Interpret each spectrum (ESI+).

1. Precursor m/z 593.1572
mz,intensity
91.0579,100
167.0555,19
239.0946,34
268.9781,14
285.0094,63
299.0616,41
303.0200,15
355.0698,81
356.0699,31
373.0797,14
Likely siloxane background ion. Estimated probability 0.95. RT 3 s.

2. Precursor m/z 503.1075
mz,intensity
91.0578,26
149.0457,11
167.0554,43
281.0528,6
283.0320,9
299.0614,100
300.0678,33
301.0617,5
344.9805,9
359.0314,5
Likely siloxane background ion. Estimated probability 0.95. RT 5 s.

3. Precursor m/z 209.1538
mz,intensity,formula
80.0716,2,
89.0611,13,
103.0767,11,C5H11O2+
149.0717,4,
153.0908,19,C9H13O2+ (loss of C4H8)
209.1535,100,precursor
Ion C13H21O2+, likely [M+H]+ of C13H20O2; structure open. Estimated probability 0.79. RT 5 s.

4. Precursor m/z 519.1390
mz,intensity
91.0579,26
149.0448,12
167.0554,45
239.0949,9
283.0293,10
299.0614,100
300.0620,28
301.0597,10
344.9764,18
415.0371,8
Likely siloxane background ion. Estimated probability 0.95. RT 8 s.

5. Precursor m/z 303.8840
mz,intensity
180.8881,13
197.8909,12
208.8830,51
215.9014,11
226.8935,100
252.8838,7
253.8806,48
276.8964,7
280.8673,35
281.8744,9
Likely inorganic or metal-containing ion. Estimated probability 0.80. RT 12 s.

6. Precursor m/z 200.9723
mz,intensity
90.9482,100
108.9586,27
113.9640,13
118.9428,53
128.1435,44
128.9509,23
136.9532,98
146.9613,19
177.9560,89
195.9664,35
Likely inorganic or metal-containing ion. Estimated probability 0.80. RT 12 s.

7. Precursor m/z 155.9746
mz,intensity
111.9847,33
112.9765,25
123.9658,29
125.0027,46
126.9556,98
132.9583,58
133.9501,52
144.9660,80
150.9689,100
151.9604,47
Neutral losses: CO2 to 111.9847. RT 13 s.

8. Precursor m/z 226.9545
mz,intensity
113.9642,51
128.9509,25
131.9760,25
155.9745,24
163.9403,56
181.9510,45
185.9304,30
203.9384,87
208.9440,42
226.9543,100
Likely inorganic or metal-containing ion. Estimated probability 0.80. RT 14 s.

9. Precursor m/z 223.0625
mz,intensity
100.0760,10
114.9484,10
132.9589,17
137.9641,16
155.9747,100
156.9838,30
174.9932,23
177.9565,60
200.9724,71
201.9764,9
Likely inorganic or metal-containing ion. Estimated probability 0.80. RT 16 s.

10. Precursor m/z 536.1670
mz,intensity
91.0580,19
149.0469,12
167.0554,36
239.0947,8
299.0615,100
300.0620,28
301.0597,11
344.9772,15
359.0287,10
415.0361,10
Likely siloxane background ion. Estimated probability 0.95. RT 26 s.

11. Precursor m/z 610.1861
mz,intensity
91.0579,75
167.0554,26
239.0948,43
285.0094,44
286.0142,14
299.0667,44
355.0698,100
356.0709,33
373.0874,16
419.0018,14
Likely siloxane background ion. Estimated probability 0.95. RT 36 s.

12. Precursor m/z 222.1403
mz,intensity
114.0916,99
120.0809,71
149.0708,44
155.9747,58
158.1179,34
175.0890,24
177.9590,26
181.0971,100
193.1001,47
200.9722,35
No annotation. RT 44 s.

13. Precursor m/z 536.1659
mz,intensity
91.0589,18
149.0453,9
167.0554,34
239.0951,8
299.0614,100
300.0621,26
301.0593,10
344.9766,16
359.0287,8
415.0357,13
Likely siloxane background ion. Estimated probability 0.95. RT 61 s.

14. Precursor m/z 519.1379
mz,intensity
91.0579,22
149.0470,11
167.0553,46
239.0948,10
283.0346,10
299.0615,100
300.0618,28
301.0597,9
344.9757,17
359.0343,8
Likely siloxane background ion. Estimated probability 0.95. RT 68 s.

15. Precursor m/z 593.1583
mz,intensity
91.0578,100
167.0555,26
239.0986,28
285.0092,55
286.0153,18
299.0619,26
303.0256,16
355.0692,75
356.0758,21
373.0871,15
Likely siloxane background ion. Estimated probability 0.95. RT 77 s.

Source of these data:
Sample origin: Homo sapiens
MS platform: Q Exactive
Study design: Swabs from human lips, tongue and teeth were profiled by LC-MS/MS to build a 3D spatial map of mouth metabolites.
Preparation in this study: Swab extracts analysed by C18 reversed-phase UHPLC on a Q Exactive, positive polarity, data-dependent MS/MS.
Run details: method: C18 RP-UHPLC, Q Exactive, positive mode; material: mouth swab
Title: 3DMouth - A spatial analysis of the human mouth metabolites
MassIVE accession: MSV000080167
